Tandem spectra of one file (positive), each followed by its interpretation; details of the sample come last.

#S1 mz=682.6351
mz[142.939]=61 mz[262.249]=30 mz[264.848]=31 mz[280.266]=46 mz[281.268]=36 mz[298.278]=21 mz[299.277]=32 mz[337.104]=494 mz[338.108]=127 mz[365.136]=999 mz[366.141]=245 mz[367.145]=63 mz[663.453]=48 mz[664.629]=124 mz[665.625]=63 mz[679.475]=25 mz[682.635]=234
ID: The ion is C42H84NO5+. It comes off at 9.7 min.

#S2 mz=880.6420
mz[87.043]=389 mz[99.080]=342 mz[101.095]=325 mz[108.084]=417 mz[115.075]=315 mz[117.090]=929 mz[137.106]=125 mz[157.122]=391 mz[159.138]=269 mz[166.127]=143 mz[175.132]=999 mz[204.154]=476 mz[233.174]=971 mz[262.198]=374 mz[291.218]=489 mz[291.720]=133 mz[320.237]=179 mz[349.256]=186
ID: Low-mass fragments fit 157.122 C9H17O2+, 137.106 C8H13N2+, 115.075 C6H11O2+, 101.095 C6H13O+, 87.043 C4H7O2+. It comes off at 9.4 min.

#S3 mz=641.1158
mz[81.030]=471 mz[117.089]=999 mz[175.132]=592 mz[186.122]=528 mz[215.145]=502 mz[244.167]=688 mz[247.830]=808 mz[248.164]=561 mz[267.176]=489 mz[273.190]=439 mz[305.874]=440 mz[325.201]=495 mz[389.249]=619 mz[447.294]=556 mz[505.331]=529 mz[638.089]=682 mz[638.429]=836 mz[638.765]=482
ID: Ion formula probably C30H25O16+. This scan alone may not settle the call. Some main peaks are unassigned, so the spectrum may be mixed. It comes off at 9.8 min.

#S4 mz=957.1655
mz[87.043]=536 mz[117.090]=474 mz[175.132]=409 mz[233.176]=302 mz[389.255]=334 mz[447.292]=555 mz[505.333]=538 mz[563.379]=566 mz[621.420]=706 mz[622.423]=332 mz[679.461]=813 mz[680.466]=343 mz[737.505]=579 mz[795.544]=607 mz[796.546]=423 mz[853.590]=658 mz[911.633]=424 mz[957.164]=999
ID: Low-mass fragments fit 117.090 C6H13O2+, 87.043 C4H7O2+. It comes off at 9.8 min.

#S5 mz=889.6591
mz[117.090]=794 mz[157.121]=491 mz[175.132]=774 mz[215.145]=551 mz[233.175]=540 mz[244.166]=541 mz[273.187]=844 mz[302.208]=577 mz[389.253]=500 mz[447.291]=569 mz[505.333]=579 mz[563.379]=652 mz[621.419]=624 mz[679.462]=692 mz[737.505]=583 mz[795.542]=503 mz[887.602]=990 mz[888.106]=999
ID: Low-mass fragments fit 157.121 C9H17O2+, 117.090 C6H13O2+. It comes off at 9.4 min.

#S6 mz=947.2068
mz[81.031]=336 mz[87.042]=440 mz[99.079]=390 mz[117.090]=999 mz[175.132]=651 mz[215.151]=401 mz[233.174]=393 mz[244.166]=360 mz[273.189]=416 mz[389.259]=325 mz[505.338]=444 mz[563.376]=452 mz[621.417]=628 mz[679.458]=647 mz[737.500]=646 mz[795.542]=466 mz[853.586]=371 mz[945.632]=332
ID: No annotation. It comes off at 9.8 min.

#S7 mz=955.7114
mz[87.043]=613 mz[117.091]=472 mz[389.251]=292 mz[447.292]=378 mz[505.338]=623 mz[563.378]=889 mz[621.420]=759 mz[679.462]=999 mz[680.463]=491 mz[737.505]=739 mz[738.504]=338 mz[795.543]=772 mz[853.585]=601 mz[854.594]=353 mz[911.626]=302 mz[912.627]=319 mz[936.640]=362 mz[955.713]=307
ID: Low-mass fragments fit 117.091 C6H13O2+. It comes off at 9.8 min.

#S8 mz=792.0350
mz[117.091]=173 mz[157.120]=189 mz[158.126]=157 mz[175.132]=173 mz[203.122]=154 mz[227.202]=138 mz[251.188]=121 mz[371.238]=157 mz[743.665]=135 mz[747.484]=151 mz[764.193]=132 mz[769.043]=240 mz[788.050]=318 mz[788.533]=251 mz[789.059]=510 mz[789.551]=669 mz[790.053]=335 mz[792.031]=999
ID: Low-mass fragments fit 117.091 C6H13O2+. It comes off at 9.4 min.

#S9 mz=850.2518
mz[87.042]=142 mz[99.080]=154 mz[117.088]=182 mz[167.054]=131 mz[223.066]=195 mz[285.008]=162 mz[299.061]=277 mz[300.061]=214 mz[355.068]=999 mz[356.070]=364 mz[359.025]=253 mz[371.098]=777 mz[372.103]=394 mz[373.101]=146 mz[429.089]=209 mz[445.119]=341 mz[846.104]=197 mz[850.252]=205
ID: Likely siloxane background ion. It comes off at 9.5 min.

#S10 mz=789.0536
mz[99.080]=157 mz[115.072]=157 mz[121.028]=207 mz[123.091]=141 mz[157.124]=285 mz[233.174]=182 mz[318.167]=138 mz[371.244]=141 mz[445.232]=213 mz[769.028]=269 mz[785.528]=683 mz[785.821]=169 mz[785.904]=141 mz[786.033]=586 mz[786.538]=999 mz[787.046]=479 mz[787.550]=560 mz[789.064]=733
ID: Low-mass fragments fit 123.091 C7H11N2+, 99.080 C6H11O+. It comes off at 9.4 min.

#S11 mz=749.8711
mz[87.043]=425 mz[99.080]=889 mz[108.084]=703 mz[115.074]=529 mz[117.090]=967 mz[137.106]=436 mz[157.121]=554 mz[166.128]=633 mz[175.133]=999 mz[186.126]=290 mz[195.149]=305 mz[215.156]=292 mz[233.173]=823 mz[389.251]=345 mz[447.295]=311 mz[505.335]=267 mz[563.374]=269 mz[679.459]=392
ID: Low-mass fragments fit 157.121 C9H17O2+, 137.106 C8H13N2+, 99.080 C6H11O+, 87.043 C4H7O2+. It comes off at 9.3 min.

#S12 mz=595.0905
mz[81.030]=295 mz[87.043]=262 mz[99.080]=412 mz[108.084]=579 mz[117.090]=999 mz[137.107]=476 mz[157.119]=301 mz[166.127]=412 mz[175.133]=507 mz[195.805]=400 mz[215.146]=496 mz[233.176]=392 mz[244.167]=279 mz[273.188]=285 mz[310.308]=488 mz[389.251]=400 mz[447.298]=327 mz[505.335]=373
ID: Low-mass fragments fit 137.107 C8H13N2+, 99.080 C6H11O+, 87.043 C4H7O2+. It comes off at 9.4 min.

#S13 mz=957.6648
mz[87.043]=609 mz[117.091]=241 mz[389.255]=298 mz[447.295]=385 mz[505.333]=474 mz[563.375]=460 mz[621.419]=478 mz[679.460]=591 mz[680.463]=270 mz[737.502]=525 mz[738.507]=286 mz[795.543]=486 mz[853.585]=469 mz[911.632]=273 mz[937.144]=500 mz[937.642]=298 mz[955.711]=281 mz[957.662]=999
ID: Low-mass fragments fit 87.043 C4H7O2+. It comes off at 9.9 min.

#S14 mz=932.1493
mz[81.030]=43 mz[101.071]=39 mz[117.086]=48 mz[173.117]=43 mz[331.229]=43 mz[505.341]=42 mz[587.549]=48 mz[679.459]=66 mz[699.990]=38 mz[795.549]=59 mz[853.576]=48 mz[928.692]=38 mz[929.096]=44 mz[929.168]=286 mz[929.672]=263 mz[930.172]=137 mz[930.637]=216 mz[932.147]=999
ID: Low-mass fragments fit 101.071 C4H9N2O+. It comes off at 9.5 min.

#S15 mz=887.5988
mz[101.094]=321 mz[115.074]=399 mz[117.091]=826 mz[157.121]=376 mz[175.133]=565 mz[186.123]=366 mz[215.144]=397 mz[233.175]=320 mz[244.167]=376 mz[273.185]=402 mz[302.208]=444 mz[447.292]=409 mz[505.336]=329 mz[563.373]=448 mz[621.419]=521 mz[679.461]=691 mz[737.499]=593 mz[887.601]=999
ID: Low-mass fragments fit 157.121 C9H17O2+, 117.091 C6H13O2+. It comes off at 9.4 min.

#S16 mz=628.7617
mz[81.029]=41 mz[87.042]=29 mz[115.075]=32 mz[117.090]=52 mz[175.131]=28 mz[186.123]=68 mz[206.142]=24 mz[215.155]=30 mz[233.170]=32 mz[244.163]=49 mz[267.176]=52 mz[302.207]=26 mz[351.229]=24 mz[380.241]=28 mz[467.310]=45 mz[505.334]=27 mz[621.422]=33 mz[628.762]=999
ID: Likely inorganic or metal-containing ion. This scan alone may not settle the call. It comes off at 9.5 min.

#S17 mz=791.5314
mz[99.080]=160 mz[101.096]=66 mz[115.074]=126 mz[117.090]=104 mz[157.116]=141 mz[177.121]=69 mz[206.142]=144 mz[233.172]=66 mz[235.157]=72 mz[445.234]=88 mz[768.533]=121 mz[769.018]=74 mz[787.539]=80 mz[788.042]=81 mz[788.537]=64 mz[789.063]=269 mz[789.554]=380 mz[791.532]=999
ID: Low-mass fragments fit 117.090 C6H13O2+, 101.096 C6H13O+, 99.080 C6H11O+. It comes off at 9.4 min.

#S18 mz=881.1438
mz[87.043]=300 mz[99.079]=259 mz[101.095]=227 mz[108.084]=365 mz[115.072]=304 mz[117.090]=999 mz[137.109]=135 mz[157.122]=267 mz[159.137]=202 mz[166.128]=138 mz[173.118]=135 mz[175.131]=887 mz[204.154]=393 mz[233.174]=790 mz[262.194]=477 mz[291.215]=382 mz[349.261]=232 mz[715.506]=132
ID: Low-mass fragments fit 159.137 C9H19O2+, 157.122 C9H17O2+, 101.095 C6H13O+, 87.043 C4H7O2+. It comes off at 9.3 min.

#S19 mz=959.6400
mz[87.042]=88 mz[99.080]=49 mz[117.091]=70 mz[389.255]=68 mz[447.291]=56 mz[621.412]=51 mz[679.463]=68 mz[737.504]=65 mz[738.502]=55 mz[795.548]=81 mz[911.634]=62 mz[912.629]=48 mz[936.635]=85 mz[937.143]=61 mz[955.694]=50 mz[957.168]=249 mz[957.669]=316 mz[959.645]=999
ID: Mass differences fit CH4S to 911.634. Low-mass fragments fit 117.091 C6H13O2+, 99.080 C6H11O+. It comes off at 9.9 min.

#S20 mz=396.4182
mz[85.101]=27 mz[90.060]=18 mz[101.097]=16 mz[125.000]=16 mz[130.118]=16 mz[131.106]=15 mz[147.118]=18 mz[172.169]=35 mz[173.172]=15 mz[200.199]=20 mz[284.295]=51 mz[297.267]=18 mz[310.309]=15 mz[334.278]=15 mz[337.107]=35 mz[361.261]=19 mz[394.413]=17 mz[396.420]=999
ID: Low-mass fragments fit 172.169 C10H22NO+, 85.101 C6H13+. It comes off at 9.4 min.

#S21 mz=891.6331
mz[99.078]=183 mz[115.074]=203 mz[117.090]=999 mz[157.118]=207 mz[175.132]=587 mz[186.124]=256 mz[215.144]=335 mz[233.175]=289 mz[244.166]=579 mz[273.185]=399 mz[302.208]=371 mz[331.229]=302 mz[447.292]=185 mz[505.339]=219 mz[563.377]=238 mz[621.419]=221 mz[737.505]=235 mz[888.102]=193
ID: Unassigned. It comes off at 9.3 min.

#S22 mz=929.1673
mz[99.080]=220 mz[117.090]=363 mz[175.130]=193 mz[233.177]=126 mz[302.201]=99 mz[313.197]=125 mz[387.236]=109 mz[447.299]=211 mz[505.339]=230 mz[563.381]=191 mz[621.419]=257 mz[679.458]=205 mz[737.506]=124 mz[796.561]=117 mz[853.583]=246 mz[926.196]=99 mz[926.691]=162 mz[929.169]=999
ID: Low-mass fragments fit 117.090 C6H13O2+, 99.080 C6H11O+. It comes off at 9.5 min.

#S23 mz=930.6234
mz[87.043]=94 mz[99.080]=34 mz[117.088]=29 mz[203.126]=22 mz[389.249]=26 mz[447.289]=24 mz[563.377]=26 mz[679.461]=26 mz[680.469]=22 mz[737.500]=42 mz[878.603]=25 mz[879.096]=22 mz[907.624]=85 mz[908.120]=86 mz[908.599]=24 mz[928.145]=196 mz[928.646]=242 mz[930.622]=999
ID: Low-mass fragments fit 99.080 C6H11O+, 87.043 C4H7O2+. It comes off at 9.7 min.

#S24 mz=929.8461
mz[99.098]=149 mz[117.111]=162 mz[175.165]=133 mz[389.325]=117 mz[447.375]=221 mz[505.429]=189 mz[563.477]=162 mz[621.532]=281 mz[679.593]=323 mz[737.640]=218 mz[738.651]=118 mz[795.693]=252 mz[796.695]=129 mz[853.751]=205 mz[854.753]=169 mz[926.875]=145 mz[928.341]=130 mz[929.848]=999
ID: No annotation. It comes off at 9.5 min.

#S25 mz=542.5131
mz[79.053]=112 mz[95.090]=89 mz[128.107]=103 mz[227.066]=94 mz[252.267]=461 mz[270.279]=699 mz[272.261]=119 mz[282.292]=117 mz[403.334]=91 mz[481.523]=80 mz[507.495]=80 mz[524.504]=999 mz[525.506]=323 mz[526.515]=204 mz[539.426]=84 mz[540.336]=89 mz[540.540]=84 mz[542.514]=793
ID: Low-mass fragments fit 128.107 C7H14NO+, 79.053 C6H7+. It comes off at 9.4 min.

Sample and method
Sample origin: Homo sapiens
Instrument: maXis
Study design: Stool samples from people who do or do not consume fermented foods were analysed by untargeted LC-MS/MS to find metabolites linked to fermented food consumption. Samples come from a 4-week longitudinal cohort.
Material: feces
Data set: Danone fermentation study
Keywords: fecal, fermentation, fermented foods
